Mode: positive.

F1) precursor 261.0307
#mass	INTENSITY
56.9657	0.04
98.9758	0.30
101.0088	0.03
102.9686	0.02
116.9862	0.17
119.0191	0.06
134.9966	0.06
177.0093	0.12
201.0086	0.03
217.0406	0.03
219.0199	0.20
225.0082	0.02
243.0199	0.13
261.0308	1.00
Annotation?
Precursor loses H2O to 243.0199, C2H2O to 219.0199, C2H4O2 to 201.0086. CE 27.5.

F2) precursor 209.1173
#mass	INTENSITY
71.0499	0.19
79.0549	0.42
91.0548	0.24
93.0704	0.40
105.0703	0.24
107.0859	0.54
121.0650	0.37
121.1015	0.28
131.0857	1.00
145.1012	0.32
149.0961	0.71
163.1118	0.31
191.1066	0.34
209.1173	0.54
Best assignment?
[M+H-H2O]+ of C12H18O4; a weak lead is 12-hydroxyjasmonic acid, O=C(O)CC1CCC(=O)C1CC=CCCO or something close to it. CE 27.5.
Candidates for C12H18O4 [M+H-H2O]+, with the chance of each: 0.23 12-hydroxyjasmonic acid, O=C(O)CC1CCC(=O)C1CC=CCCO | 0.06 4'-hydroxyjasmonic acid, CC(O)C=CCC1C(=O)CCC1CC(=O)O | 0.71 other
Assigned peaks: m/z 71.0499 C4H7O+ (C8H10O2 lost) | m/z 79.0549 C6H7+ (C6H10O3 lost) | m/z 91.0548 C7H7+ (C5H10O3 lost) | m/z 93.0704 C7H9+ (C5H8O3 lost) | m/z 105.0703 C8H9+ (C4H8O3 lost) | m/z 107.0859 C8H11+ (C4H6O3 lost) | m/z 121.0650 C8H9O+ (C4H8O2 lost) | m/z 121.1015 C9H13+ (C3H4O3 lost) | m/z 131.0857 C10H11+ (C2H6O3 lost) | m/z 145.1012 C11H13+ (CH2O2 + H2O lost) | m/z 149.0961 C10H13O+ (C2H4O2 lost) | m/z 163.1118 C11H15O+ (CH2O2 lost) | m/z 191.1066 C12H15O2+ (H2O lost) | m/z 209.1173 C12H17O3+ precursor

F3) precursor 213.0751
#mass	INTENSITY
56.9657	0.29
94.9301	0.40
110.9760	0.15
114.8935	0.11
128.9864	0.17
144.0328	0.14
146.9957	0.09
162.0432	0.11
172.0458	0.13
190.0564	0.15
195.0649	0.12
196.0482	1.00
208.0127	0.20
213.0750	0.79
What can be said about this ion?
Precursor loses NH3 to 196.0482, H2O to 195.0649. CE 27.5.

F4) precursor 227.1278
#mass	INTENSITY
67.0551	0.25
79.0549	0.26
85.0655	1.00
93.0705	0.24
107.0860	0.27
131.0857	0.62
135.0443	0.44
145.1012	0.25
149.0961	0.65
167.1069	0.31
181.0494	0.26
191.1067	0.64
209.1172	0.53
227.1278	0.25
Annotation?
[M+H]+ of C12H18O4, probably 12-hydroxyjasmonic acid, O=C(O)CC1CCC(=O)C1CC=CCCO. Likely class: Fatty Acyls. CE 27.5.
Candidates for C12H18O4 [M+H]+, with the chance of each: 0.86 12-hydroxyjasmonic acid, O=C(O)CC1CCC(=O)C1CC=CCCO | 0.03 5-[2-(5-acetyloxolan-2-yl)ethyl]oxolan-2-one, CC(=O)C1CCC(CCC2CCC(=O)O2)O1 | 0.11 other
Assigned peaks: m/z 67.0551 C5H7+ (C7H12O4 lost) | m/z 79.0549 C6H7+ (C6H12O4 lost) | m/z 85.0655 C5H9O+ (C7H10O3 lost) | m/z 93.0705 C7H9+ (C5H10O4 lost) | m/z 107.0860 C8H11+ (C4H8O4 lost) | m/z 131.0857 C10H11+ (C2H8O4 lost) | m/z 145.1012 C11H13+ (CH6O4 lost) | m/z 149.0961 C10H13O+ (C2H6O3 lost) | m/z 167.1069 C10H15O2+ (C2H4O2 lost) | m/z 191.1067 C12H15O2+ (2 H2O lost) | m/z 209.1172 C12H17O3+ (H2O lost) | m/z 227.1278 C12H19O4+ precursor

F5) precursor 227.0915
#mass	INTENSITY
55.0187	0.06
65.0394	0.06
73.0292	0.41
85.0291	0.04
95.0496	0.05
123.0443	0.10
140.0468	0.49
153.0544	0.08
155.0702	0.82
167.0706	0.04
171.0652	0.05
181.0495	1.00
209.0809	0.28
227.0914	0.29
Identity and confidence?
[M+H]+ of C11H14O5, probably COc1cc(C(=O)CCO)cc(OC)c1O. Likely class: Organooxygen compounds. CE 27.5.
Candidates for C11H14O5 [M+H]+, with the chance of each: 0.73 COc1cc(C(=O)CCO)cc(OC)c1O | 0.27 other
Assigned peaks: m/z 55.0187 C3H3O+ (C8H12O4 lost) | m/z 65.0394 C5H5+ (C6H10O5 lost) | m/z 73.0292 C3H5O2+ (C8H10O3 lost) | m/z 95.0496 C6H7O+ (C5H8O4 lost) | m/z 123.0443 C7H7O2+ (C4H8O3 lost) | m/z 140.0468 C7H8O3+• | m/z 153.0544 C8H9O3+ (C3H6O2 lost) | m/z 155.0702 C8H11O3+ (C3H4O2 lost) | m/z 171.0652 C8H11O4+ (C3H4O lost) | m/z 181.0495 C9H9O4+ (C2H6O lost) | m/z 209.0809 C11H13O4+ (H2O lost) | m/z 227.0914 C11H15O5+ precursor

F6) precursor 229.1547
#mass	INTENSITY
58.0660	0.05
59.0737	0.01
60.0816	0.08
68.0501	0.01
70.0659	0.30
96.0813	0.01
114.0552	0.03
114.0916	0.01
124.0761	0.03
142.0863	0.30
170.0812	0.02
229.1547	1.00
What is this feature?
[M]+ of C11H21N2O3, probably Tmap, CC(C(=O)N1CCCC1C(=O)[O-])[N+](C)(C)C. Likely class: Carboxylic acids and derivatives. CE 27.5.
Candidates for C11H20N2O3 [M]+, with the chance of each: 0.70 Tmap, CC(C(=O)N1CCCC1C(=O)[O-])[N+](C)(C)C | 0.30 other
Assigned peaks: m/z 58.0660 C3H8N+ (C8H13NO3 lost) | m/z 60.0816 C3H10N+ protonated trimethylamine | m/z 70.0659 C4H8N+ pyrrolinium (proline/pyrrolidine immonium) | m/z 96.0813 C6H10N+ (C5H11NO3 lost) | m/z 114.0552 C5H8NO2+ (C6H13NO lost) | m/z 114.0916 C6H12NO+ (C5H9NO2 lost) | m/z 124.0761 C7H10NO+ (C4H11NO2 lost) | m/z 142.0863 C7H12NO2+ (C4H9NO lost) | m/z 170.0812 C8H12NO3+ (C3H9N lost) | m/z 229.1547 C11H21N2O3+ precursor

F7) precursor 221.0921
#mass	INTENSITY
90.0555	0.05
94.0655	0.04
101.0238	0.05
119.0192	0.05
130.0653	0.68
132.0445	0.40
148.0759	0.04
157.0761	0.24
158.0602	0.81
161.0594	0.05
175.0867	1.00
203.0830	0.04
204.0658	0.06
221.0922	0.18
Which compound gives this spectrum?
Tentatively Oxindolylalanine, NC(CC1C(=O)Nc2ccccc21)C(=O)O (C11H12N2O3, [M+H]+). CE 27.5.
Candidates for C11H12N2O3 [M+H]+, with the chance of each: 0.62 Oxindolylalanine, NC(CC1C(=O)Nc2ccccc21)C(=O)O | 0.04 O=C(O)C1CC2c3ccccc3NOC2N1 | 0.04 2-(3-amino-2-oxo-3,4-dihydro-1H-quinolin-4-yl)acetic acid, NC1C(=O)Nc2ccccc2C1CC(=O)O | 0.03 O=C(O)C1CC2(O)c3ccccc3NC2N1 | 0.27 other
Assigned peaks: m/z 90.0555 C3H8NO2+ (C8H5NO lost) | m/z 94.0655 C6H8N+ (C5H5NO3 lost) | m/z 101.0238 C4H5O3+ (C7H8N2 lost) | m/z 130.0653 C9H8N+ (C2H5NO3 lost) | m/z 132.0445 C8H6NO+ (C3H7NO2 lost) | m/z 157.0761 C10H9N2+ (CH2O2 + H2O lost) | m/z 158.0602 C10H8NO+ (CH5NO2 lost) | m/z 161.0594 C10H9O2+ (CH4N2O lost) | m/z 175.0867 C10H11N2O+ (CH2O2 lost) | m/z 204.0658 C11H10NO3+ (NH3 lost) | m/z 221.0922 C11H13N2O3+ precursor

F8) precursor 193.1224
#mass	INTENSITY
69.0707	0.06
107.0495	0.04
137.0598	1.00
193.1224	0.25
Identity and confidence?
Likely formula C12H16O2 ([M+H]+, ion C12H17O2+). CE 27.5.
Assigned peaks: m/z 69.0707 C5H9+ (C7H8O2 lost) | m/z 107.0495 C7H7O+ (C5H10O lost) | m/z 137.0598 C8H9O2+ (C4H8 lost) | m/z 193.1224 C12H17O2+ precursor

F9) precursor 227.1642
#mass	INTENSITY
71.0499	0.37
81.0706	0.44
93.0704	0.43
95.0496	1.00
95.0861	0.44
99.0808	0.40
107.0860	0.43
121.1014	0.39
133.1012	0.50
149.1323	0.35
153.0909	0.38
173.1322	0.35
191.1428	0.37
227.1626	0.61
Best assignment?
Precursor loses 2 H2O to 191.1428, 3 H2O to 173.1322. Low-mass fragments fit 149.1323 C11H17+, 121.1014 C9H13+, 107.0860 C8H11+, 99.0808 C6H11O+, 95.0861 C7H11+, 95.0496 C6H7O+, 93.0704 C7H9+. CE 27.5.

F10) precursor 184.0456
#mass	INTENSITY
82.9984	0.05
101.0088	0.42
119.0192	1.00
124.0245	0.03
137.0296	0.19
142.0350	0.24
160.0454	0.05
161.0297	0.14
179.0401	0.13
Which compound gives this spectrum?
Reads as magnesium adduct ion (MgC6H10NO4+). CE 27.5.

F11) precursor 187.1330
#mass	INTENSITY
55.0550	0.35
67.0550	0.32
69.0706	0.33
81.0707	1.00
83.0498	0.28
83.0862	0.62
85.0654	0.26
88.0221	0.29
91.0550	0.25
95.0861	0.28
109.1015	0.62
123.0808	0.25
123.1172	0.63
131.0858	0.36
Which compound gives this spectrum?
Likely formula C10H18O3 ([M+H]+, ion C10H19O3+). CE 27.5.
Assigned peaks: m/z 55.0550 C4H7+ (C6H12O3 lost) | m/z 67.0550 C5H7+ (C5H12O3 lost) | m/z 69.0706 C5H9+ (C5H10O3 lost) | m/z 81.0707 C6H9+ (C4H10O3 lost) | m/z 83.0498 C5H7O+ (C5H12O2 lost) | m/z 83.0862 C6H11+ (C4H8O3 lost) | m/z 85.0654 C5H9O+ (C5H10O2 lost) | m/z 91.0550 C7H7+ (C3H12O3 lost) | m/z 95.0861 C7H11+ (C3H8O3 lost) | m/z 109.1015 C8H13+ (C2H6O3 lost) | m/z 123.0808 C8H11O+ (C2H8O2 lost) | m/z 123.1172 C9H15+ (CH2O2 + H2O lost)

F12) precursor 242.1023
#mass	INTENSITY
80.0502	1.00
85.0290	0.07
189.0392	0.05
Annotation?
Tentatively 2-(hydroxymethyl)-6-pyridin-1-ium-1-yloxane-3,4,5-triol, OCC1OC([n+]2ccccc2)C(O)C(O)C1O (C11H16NO5, [M]+). Likely class: Organooxygen compounds. CE 27.5.
Candidates for C11H16NO5 [M]+, with the chance of each: 0.65 2-(hydroxymethyl)-6-pyridin-1-ium-1-yloxane-3,4,5-triol, OCC1OC([n+]2ccccc2)C(O)C(O)C1O | 0.35 other
Assigned peaks: m/z 80.0502 C5H6N+ (C6H10O5 lost) | m/z 85.0290 C4H5O2+ (C7H11NO3 lost)

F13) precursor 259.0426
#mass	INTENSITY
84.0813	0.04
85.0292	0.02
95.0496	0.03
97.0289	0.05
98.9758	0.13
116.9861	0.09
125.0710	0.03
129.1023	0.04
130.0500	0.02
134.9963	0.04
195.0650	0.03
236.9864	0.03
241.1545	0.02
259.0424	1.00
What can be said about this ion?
Low-mass fragments fit 97.0289 C5H5O2+, 95.0496 C6H7O+. CE 27.5.

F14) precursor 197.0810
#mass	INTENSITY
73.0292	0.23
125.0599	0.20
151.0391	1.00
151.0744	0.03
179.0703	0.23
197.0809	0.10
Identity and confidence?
Tentatively beta-Hydroxypropiovanillone, COc1cc(C(=O)CCO)ccc1O (C10H12O4, [M+H]+). Likely class: Organooxygen compounds. CE 27.5.
Candidates for C10H12O4 [M+H]+, with the chance of each: 0.57 beta-Hydroxypropiovanillone, COc1cc(C(=O)CCO)ccc1O | 0.03 3-hydroxy-1-(3-hydroxy-4-methoxyphenyl)propan-1-one, COc1ccc(C(=O)CCO)cc1O | 0.40 other
Assigned peaks: m/z 73.0292 C3H5O2+ (C7H8O2 lost) | m/z 125.0599 C7H9O2+ (C3H4O2 lost) | m/z 151.0391 C8H7O3+ (C2H6O lost) | m/z 179.0703 C10H11O3+ (H2O lost) | m/z 197.0809 C10H13O4+ precursor

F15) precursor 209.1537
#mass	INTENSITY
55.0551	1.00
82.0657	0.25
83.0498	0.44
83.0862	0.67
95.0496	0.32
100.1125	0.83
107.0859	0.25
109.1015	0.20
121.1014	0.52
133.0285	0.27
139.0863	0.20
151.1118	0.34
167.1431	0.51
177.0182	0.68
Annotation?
Tentative composition C13H21O2+. The call may need more than this one scan. CE 27.5.
Assigned peaks: m/z 55.0551 C4H7+ (C9H14O2 lost) | m/z 83.0498 C5H7O+ (C8H14O lost) | m/z 83.0862 C6H11+ (C7H10O2 lost) | m/z 95.0496 C6H7O+ (C7H14O lost) | m/z 107.0859 C8H11+ (C5H10O2 lost) | m/z 109.1015 C8H13+ (C5H8O2 lost) | m/z 121.1014 C9H13+ (C4H8O2 lost) | m/z 151.1118 C10H15O+ (C3H6O lost) | m/z 167.1431 C11H19O+ (C2H2O lost)

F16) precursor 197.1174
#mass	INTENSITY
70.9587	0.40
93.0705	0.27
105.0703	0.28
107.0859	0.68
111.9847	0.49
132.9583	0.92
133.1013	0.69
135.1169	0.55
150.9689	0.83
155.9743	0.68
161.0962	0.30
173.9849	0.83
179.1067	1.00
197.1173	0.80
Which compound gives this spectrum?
Likely formula C11H16O3 ([M+H]+, ion C11H17O3+). CE 27.5.

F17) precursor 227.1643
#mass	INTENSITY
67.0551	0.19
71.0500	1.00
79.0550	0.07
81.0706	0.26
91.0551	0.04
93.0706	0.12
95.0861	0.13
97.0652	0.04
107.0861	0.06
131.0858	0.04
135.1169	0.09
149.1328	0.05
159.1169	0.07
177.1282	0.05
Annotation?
A weak lead: FA 12:2;O methyl ester, C13H22O3, [M+H]+. CE 27.5.
Assigned peaks: m/z 67.0551 C5H7+ (C8H16O3 lost) | m/z 71.0500 C4H7O+ (C9H16O2 lost) | m/z 79.0550 C6H7+ (C7H16O3 lost) | m/z 81.0706 C6H9+ (C7H14O3 lost) | m/z 91.0551 C7H7+ (C6H16O3 lost) | m/z 93.0706 C7H9+ (C6H14O3 lost) | m/z 95.0861 C7H11+ (C6H12O3 lost) | m/z 107.0861 C8H11+ (C5H12O3 lost) | m/z 135.1169 C10H15+ (C3H8O3 lost) | m/z 149.1328 C11H17+ (C2H6O3 lost) | m/z 159.1169 C12H15+ (CH8O3 lost) | m/z 177.1282 C12H17O+ (CH6O2 lost)

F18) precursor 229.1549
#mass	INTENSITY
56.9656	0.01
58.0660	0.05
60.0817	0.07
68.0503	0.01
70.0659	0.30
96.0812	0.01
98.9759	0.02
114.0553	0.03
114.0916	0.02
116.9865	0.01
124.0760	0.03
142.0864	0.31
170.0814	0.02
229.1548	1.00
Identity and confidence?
Tentatively Tmap, CC(C(=O)N1CCCC1C(=O)[O-])[N+](C)(C)C (C11H21N2O3, [M]+). Likely class: Carboxylic acids and derivatives. CE 27.5.
Candidates for C11H20N2O3 [M]+, with the chance of each: 0.70 Tmap, CC(C(=O)N1CCCC1C(=O)[O-])[N+](C)(C)C | 0.30 other
Assigned peaks: m/z 58.0660 C3H8N+ (C8H13NO3 lost) | m/z 60.0817 C3H10N+ (C8H11NO3 lost) | m/z 70.0659 C4H8N+ (C7H13NO3 lost) | m/z 114.0553 C5H8NO2+ (C6H13NO lost) | m/z 114.0916 C6H12NO+ (C5H9NO2 lost) | m/z 124.0760 C7H10NO+ (C4H11NO2 lost) | m/z 142.0864 C7H12NO2+ (C4H9NO lost) | m/z 170.0814 C8H12NO3+ (C3H9N lost) | m/z 229.1548 C11H21N2O3+ precursor

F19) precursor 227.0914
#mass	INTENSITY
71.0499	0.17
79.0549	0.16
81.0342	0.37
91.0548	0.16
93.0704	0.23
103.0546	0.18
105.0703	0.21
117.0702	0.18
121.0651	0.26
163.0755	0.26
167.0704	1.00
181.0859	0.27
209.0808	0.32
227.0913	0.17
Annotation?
Likely formula C11H14O5 ([M+H]+, ion C11H15O5+). CE 27.5.
Candidates for C11H14O5 [M+H]+, with the chance of each: 0.19 O=C1CC2CCCC3CC4OOC23C(O1)O4 | 0.04 3-(3-methylfuran-2,5-diyl)-dipropionic acid, Cc1cc(CCC(=O)O)oc1CCC(=O)O | 0.77 other
Assigned peaks: m/z 71.0499 C4H7O+ (C7H8O4 lost) | m/z 79.0549 C6H7+ (C5H8O5 lost) | m/z 81.0342 C5H5O+ (C6H10O4 lost) | m/z 91.0548 C7H7+ (C4H8O5 lost) | m/z 93.0704 C7H9+ (C4H6O5 lost) | m/z 103.0546 C8H7+ (C3H8O5 lost) | m/z 105.0703 C8H9+ (C3H6O5 lost) | m/z 117.0702 C9H9+ (C2H6O5 lost) | m/z 121.0651 C8H9O+ (C3H6O4 lost) | m/z 163.0755 C10H11O2+ (CH2O2 + H2O lost) | m/z 167.0704 C9H11O3+ (C2H4O2 lost) | m/z 181.0859 C10H13O3+ (CH2O2 lost) | m/z 209.0808 C11H13O4+ (H2O lost) | m/z 227.0913 C11H15O5+ precursor

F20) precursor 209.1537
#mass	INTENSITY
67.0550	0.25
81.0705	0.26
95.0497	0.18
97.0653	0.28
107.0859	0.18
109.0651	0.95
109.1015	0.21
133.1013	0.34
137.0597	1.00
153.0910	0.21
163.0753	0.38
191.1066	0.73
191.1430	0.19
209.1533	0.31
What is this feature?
Likely formula C13H20O2 ([M+H]+, ion C13H21O2+). CE 27.5.
Assigned peaks: m/z 67.0550 C5H7+ (C8H14O2 lost) | m/z 81.0705 C6H9+ (C7H12O2 lost) | m/z 95.0497 C6H7O+ (C7H14O lost) | m/z 97.0653 C6H9O+ (C7H12O lost) | m/z 107.0859 C8H11+ (C5H10O2 lost) | m/z 109.0651 C7H9O+ (C6H12O lost) | m/z 109.1015 C8H13+ (C5H8O2 lost) | m/z 133.1013 C10H13+ (C3H8O2 lost) | m/z 137.0597 C8H9O2+ (C5H12 lost) | m/z 153.0910 C9H13O2+ (C4H8 lost) | m/z 191.1430 C13H19O+ (H2O lost) | m/z 209.1533 C13H21O2+ precursor

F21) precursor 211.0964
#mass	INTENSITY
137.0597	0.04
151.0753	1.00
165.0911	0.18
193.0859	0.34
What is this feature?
[M+H]+ of C11H14O4; a weak lead is 3-(3,5-dimethoxyphenyl)propanoic acid, COc1cc(CCC(=O)O)cc(OC)c1 or something close to it. Likely class: Phenylpropanoic acids. CE 27.5.
Candidates for C11H14O4 [M+H]+, with the chance of each: 0.38 3-(3,5-dimethoxyphenyl)propanoic acid, COc1cc(CCC(=O)O)cc(OC)c1 | 0.62 other
Assigned peaks: m/z 137.0597 C8H9O2+ (C3H6O2 lost) | m/z 151.0753 C9H11O2+ (C2H4O2 lost) | m/z 165.0911 C10H13O2+ (CH2O2 lost) | m/z 193.0859 C11H13O3+ (H2O lost)

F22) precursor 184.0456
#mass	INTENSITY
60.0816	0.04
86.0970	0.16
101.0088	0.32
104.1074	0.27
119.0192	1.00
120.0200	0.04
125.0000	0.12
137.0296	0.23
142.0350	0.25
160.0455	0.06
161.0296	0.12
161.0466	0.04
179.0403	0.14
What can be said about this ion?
Reads as magnesium adduct ion (MgC6H10NO4+). CE 27.5.

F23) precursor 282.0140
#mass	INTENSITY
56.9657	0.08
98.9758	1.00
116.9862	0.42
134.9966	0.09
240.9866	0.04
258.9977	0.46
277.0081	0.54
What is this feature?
Reads as calcium adduct ion (CaC6H12NO9+). CE 27.5.

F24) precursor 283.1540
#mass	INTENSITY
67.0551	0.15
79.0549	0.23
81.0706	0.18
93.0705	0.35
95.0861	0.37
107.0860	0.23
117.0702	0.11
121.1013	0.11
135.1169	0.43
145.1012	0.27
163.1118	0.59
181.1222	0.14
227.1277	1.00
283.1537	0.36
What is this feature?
Likely formula C15H22O5 ([M+H]+, ion C15H23O5+). CE 27.5.
Assigned peaks: m/z 67.0551 C5H7+ | m/z 79.0549 C6H7+ | m/z 81.0706 C6H9+ | m/z 93.0705 C7H9+ (C8H14O5 lost) | m/z 95.0861 C7H11+ (C8H12O5 lost) | m/z 107.0860 C8H11+ (C7H12O5 lost) | m/z 117.0702 C9H9+ (C6H14O5 lost) | m/z 121.1013 C9H13+ (C6H10O5 lost) | m/z 135.1169 C10H15+ (C5H8O5 lost) | m/z 145.1012 C11H13+ (C4H10O5 lost) | m/z 163.1118 C11H15O+ (C4H8O4 lost) | m/z 181.1222 C11H17O2+ (C4H6O3 lost) | m/z 227.1277 C12H19O4+ (C3H4O lost) | m/z 283.1537 C15H23O5+ precursor

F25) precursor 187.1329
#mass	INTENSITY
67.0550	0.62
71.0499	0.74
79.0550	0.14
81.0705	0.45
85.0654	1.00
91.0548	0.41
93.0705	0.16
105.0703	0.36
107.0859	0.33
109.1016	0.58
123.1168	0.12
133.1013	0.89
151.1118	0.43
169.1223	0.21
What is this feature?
Likely formula C10H18O3 ([M+H]+, ion C10H19O3+). CE 27.5.
Assigned peaks: m/z 67.0550 C5H7+ (C5H12O3 lost) | m/z 71.0499 C4H7O+ (C6H12O2 lost) | m/z 79.0550 C6H7+ (C4H12O3 lost) | m/z 81.0705 C6H9+ (C4H10O3 lost) | m/z 85.0654 C5H9O+ (C5H10O2 lost) | m/z 91.0548 C7H7+ (C3H12O3 lost) | m/z 93.0705 C7H9+ (C3H10O3 lost) | m/z 105.0703 C8H9+ (C2H10O3 lost) | m/z 107.0859 C8H11+ (C2H8O3 lost) | m/z 109.1016 C8H13+ (C2H6O3 lost) | m/z 123.1168 C9H15+ (CH2O2 + H2O lost) | m/z 133.1013 C10H13+ (3 H2O lost) | m/z 151.1118 C10H15O+ (2 H2O lost) | m/z 169.1223 C10H17O2+ (H2O lost)

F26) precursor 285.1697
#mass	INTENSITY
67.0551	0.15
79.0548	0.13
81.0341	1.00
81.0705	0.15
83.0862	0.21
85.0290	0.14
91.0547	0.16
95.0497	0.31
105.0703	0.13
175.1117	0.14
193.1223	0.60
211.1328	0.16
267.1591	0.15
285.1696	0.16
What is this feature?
Likely formula C15H24O5 ([M+H]+, ion C15H25O5+). Likely class: Fatty Acyls. CE 27.5.
Candidates for C15H24O5 [M+H]+, with the chance of each: 0.11 O=C(CCCCCCCc1ccco1)OCC(O)CO (in silico) | 0.10 CCC=CCC1C(=O)CCC1CC(=O)OCC(O)CO | 0.79 other
Assigned peaks: m/z 67.0551 C5H7+ | m/z 79.0548 C6H7+ | m/z 81.0341 C5H5O+ | m/z 81.0705 C6H9+ | m/z 83.0862 C6H11+ | m/z 85.0290 C4H5O2+ | m/z 91.0547 C7H7+ (C8H18O5 lost) | m/z 95.0497 C6H7O+ (C9H18O4 lost) | m/z 105.0703 C8H9+ (C7H16O5 lost) | m/z 175.1117 C12H15O+ (C3H10O4 lost) | m/z 193.1223 C12H17O2+ (C3H8O3 lost) | m/z 211.1328 C12H19O3+ (C3H6O2 lost) | m/z 267.1591 C15H23O4+ (H2O lost) | m/z 285.1696 C15H25O5+ precursor

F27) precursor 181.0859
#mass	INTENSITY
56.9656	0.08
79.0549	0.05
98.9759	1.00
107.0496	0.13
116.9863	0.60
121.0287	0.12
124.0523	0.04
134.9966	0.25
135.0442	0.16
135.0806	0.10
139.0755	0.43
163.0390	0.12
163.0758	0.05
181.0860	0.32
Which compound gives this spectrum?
Likely formula C10H12O3 ([M+H]+, ion C10H13O3+). Much of the strong signal is not assigned to this ion. CE 27.5.

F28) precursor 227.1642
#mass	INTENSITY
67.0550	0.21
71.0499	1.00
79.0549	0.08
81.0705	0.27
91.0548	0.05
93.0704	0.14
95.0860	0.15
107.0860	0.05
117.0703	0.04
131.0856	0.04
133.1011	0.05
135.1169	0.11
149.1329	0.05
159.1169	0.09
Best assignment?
A weak lead: FA 12:2;O methyl ester, C13H22O3, [M+H]+. CE 27.5.
Assigned peaks: m/z 67.0550 C5H7+ (C8H16O3 lost) | m/z 71.0499 C4H7O+ (C9H16O2 lost) | m/z 79.0549 C6H7+ (C7H16O3 lost) | m/z 81.0705 C6H9+ (C7H14O3 lost) | m/z 91.0548 C7H7+ (C6H16O3 lost) | m/z 93.0704 C7H9+ (C6H14O3 lost) | m/z 95.0860 C7H11+ (C6H12O3 lost) | m/z 107.0860 C8H11+ (C5H12O3 lost) | m/z 117.0703 C9H9+ (C4H14O3 lost) | m/z 131.0856 C10H11+ (C3H12O3 lost) | m/z 133.1011 C10H13+ (C3H10O3 lost) | m/z 135.1169 C10H15+ (C3H8O3 lost) | m/z 149.1329 C11H17+ (C2H6O3 lost) | m/z 159.1169 C12H15+ (CH8O3 lost)

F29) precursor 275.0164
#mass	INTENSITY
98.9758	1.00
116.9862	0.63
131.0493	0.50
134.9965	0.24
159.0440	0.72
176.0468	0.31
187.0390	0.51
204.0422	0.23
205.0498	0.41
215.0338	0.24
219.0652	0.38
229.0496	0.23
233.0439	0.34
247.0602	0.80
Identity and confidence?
Reads as calcium adduct ion (CaC11H11N2O2S+). CE 27.5.

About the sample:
Source given for the study: Ardisia japonica
Acquired on: Q Exactive
Project: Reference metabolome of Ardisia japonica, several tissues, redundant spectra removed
